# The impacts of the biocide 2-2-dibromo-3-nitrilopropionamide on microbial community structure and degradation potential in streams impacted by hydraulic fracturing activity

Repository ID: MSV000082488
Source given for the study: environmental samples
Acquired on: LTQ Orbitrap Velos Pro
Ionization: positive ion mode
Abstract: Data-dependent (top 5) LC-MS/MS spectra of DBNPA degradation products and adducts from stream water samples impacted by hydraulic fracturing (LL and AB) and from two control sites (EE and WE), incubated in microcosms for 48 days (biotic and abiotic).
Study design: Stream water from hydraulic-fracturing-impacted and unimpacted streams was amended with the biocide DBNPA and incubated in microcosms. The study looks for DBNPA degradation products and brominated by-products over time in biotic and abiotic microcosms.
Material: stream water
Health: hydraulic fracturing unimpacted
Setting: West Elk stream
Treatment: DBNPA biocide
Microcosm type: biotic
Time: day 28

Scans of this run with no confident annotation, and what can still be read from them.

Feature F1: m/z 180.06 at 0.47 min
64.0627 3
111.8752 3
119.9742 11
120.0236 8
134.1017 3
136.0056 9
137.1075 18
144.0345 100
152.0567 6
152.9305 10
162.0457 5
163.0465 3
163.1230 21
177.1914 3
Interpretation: No confident match or formula.

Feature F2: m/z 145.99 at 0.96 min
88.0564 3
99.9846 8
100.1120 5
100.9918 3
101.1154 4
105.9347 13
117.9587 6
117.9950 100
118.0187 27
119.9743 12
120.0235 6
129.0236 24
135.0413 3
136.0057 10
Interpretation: No confident match or formula.

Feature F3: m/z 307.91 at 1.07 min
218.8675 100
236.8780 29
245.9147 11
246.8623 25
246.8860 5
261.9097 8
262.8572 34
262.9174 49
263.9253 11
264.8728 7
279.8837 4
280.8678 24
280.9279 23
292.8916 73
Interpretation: Reads as inorganic or metal-containing ion.

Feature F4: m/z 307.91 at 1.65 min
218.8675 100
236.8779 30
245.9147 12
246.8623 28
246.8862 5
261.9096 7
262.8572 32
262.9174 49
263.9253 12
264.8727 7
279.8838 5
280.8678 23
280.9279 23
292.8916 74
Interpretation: Reads as inorganic or metal-containing ion.

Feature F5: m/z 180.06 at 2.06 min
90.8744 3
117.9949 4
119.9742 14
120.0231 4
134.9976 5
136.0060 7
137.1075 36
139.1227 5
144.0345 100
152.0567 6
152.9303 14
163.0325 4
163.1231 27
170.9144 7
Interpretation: Not annotated.

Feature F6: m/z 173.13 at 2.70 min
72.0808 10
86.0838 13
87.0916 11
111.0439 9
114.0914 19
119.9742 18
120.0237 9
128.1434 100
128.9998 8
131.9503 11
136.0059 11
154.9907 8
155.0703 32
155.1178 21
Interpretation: Fragments with one fitting formula: 87.0916 C4H11N2+, 72.0808 C4H10N+.

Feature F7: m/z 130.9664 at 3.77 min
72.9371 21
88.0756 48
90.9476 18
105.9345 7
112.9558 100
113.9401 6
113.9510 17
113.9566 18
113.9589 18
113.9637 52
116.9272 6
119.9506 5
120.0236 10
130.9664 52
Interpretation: Reads as inorganic or metal-containing ion.

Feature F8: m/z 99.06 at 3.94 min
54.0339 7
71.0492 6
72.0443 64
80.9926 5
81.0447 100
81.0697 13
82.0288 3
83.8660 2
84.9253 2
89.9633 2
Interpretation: No confident match or formula.

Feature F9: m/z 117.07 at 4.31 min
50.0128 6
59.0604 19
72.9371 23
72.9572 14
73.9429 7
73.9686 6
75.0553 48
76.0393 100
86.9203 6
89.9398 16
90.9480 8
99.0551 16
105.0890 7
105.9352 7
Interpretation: No confident match or formula.

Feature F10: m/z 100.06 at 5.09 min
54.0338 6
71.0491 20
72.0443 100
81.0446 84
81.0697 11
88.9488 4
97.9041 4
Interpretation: Not annotated.

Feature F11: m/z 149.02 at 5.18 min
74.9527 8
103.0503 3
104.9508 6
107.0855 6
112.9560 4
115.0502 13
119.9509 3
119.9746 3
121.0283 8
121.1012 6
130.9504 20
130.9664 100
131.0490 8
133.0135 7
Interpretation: Not annotated.

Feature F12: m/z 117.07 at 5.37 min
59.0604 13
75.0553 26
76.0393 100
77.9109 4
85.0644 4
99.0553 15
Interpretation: Not annotated.

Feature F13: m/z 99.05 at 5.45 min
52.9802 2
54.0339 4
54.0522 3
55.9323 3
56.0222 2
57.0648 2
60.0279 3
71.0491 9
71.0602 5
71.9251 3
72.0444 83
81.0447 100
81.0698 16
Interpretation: No annotation.

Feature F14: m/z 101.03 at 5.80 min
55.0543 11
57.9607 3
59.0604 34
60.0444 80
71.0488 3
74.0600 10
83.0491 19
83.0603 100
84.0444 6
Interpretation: Fragments with one fitting formula: 55.0543 C4H7+.

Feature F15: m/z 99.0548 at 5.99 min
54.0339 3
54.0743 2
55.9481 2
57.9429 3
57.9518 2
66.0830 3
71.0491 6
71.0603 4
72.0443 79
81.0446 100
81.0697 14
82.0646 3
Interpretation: Fragments with one fitting formula: 81.0446 C4H5N2+, 72.0443 C3H6NO+.

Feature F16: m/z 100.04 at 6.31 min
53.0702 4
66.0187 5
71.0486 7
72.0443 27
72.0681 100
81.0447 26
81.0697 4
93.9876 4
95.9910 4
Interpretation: Fragments with one fitting formula: 72.0443 C3H6NO+.

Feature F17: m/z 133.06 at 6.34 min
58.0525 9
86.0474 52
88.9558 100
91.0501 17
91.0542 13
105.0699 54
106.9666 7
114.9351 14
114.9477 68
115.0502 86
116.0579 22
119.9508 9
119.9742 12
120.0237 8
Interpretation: Unknown.

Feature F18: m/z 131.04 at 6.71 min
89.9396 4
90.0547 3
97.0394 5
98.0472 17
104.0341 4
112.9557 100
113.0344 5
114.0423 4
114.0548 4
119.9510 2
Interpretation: Unassigned.

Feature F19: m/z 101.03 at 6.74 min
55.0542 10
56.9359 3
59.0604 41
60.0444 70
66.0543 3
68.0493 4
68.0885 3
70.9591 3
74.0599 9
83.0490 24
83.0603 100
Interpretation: Fragments with one fitting formula: 55.0542 C4H7+.

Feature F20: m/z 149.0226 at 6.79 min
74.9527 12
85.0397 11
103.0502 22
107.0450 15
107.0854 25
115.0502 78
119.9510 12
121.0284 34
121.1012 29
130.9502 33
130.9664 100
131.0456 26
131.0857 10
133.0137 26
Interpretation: Fragments with one fitting formula: 85.0397 C3H5N2O+.

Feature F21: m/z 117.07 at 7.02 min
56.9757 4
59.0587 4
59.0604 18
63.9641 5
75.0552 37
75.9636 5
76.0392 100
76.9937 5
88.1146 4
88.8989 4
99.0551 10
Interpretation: No confident match or formula.

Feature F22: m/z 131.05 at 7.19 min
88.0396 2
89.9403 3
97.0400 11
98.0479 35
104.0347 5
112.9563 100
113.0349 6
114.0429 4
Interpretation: No confident match or formula.

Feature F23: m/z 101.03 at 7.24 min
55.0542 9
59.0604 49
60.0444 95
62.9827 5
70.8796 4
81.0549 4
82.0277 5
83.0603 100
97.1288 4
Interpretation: Fragments with one fitting formula: 55.0542 C4H7+.

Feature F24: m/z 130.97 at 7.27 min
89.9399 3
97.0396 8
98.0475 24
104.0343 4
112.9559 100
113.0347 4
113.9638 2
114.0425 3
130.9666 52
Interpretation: Reads as inorganic or metal-containing ion.

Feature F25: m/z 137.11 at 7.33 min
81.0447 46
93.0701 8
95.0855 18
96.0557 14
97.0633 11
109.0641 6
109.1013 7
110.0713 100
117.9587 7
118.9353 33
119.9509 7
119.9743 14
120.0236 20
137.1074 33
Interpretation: Not annotated.

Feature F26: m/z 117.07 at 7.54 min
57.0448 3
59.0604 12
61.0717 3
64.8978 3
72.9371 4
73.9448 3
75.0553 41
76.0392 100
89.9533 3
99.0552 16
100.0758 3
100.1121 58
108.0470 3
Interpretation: Not annotated.

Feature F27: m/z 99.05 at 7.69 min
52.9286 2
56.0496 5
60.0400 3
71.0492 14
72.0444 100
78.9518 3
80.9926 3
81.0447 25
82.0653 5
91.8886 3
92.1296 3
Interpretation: No confident match or formula.

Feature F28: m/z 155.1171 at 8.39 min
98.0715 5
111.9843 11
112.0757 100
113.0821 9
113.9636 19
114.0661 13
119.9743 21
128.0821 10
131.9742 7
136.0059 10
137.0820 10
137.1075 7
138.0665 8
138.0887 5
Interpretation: Fragments with one fitting formula: 137.1075 C8H13N2+.

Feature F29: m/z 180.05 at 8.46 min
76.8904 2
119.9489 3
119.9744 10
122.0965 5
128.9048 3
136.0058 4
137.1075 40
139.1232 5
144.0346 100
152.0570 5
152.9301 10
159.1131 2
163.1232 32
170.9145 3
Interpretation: Unknown.
